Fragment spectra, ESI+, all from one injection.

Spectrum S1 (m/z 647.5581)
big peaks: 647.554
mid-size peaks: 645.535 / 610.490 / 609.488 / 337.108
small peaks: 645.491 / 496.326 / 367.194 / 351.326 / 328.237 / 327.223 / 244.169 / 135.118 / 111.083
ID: Low-mass fragments fit 135.118 C10H15+. Formula: undetermined. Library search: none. Elutes at 9.9 min.

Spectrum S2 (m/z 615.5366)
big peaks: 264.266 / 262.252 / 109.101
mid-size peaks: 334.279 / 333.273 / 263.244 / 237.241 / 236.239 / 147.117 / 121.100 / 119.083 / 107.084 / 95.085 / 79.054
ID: Ion formula probably C40H71O4+. Much of the strong signal is not assigned to this ion. Elutes at 9.2 min.

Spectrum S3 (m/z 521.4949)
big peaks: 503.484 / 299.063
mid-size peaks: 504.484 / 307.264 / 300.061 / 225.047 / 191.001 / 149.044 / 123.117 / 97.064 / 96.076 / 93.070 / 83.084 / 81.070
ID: Ion formula probably C34H65O3+. Elutes at 9.7 min.

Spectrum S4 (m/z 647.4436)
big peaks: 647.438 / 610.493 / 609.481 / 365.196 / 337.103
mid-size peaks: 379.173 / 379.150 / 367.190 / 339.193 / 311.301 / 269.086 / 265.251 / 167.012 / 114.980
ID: Formula: undetermined. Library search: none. Elutes at 9.8 min.

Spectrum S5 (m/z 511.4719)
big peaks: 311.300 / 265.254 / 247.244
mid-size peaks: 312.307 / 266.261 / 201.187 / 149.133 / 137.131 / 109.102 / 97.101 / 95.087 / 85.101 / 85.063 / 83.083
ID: Ion formula C32H63O4+; adduct and structure open. This scan alone may not settle the call. Elutes at 9.7 min.

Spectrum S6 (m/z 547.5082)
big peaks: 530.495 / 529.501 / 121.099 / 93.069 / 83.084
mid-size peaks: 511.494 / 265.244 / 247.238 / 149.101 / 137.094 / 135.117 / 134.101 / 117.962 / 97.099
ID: Low-mass fragments fit 135.117 C10H15+, 93.069 C7H9+. Formula: undetermined. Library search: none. Elutes at 9.7 min.

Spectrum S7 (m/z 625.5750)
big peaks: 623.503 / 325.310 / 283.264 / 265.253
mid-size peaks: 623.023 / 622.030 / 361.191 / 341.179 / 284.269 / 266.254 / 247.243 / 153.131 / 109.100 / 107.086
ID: Ion formula probably C39H77O5+. This scan alone may not settle the call. Elutes at 9.9 min.

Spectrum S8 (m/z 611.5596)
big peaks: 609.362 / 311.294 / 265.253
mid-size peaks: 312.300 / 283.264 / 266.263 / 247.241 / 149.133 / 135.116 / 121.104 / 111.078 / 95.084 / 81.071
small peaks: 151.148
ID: Low-mass fragments fit 151.148 C11H19+, 149.133 C11H17+. Formula: undetermined. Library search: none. Elutes at 9.4 min.

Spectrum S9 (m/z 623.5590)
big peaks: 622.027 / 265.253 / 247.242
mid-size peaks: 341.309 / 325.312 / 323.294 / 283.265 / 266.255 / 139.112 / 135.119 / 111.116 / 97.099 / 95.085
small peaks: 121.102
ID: Ion formula C39H75O5+; adduct and structure open. This scan alone may not settle the call. (p = 0.96). Elutes at 9.3 min.
Assigned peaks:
m/z 95.085 C7H11+
m/z 121.102 C9H13+
m/z 139.112 C9H15O+
m/z 247.242 C18H31+
m/z 265.253 C18H33O+
m/z 283.265 C18H35O2+
m/z 323.294 C21H39O2+
m/z 325.312 C21H41O2+

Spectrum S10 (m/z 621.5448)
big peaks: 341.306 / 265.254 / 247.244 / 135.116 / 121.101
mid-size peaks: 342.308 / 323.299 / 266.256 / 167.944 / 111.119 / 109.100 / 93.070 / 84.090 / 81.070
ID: C39H73O5+; most likely C39H72O5 as [M+H]+. No structure assigned. Elutes at 9.3 min.

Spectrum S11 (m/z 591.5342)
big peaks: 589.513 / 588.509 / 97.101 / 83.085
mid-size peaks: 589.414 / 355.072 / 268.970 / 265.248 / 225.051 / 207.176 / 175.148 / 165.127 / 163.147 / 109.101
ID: Ion formula probably C38H71O4+. This scan alone may not settle the call. Elutes at 9.8 min.

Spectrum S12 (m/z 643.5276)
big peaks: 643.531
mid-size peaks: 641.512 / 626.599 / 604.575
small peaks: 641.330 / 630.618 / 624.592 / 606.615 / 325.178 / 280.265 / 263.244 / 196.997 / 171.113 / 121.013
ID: Ion formula probably C39H72NaO5+. Another ion of the same compound would help confirm this. Elutes at 9.3 min.

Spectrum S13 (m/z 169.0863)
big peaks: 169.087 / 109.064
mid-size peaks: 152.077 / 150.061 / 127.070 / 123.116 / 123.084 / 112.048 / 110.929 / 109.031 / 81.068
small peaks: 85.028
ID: Ion formula probably C9H13O3+. The call may need more than this one scan. Elutes at 8.7 min.

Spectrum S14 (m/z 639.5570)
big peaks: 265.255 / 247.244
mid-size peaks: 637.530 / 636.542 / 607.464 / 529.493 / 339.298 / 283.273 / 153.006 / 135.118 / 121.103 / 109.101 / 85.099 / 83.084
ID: Ion formula C39H75O6+; adduct and structure open. Much of the strong signal is not assigned to this ion. Elutes at 9.0 min.

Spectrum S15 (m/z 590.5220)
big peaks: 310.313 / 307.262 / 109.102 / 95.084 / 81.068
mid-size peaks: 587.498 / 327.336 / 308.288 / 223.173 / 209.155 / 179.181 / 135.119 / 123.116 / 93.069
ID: Low-mass fragments fit 109.102 C8H13+. Formula: undetermined. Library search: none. Elutes at 8.8 min.

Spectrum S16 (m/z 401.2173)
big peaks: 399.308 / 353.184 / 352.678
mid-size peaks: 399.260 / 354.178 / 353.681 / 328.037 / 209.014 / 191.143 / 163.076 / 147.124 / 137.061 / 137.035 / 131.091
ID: Low-mass fragments fit 147.124 C5H15N4O+, 137.061 C8H9O2+. Formula: undetermined. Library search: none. Elutes at 9.1 min.

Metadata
Acquired on: maXis
Run type: blank
Data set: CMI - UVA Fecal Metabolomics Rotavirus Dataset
Keywords: CMI, GNPS, Fecal, Metabolomics
Accession: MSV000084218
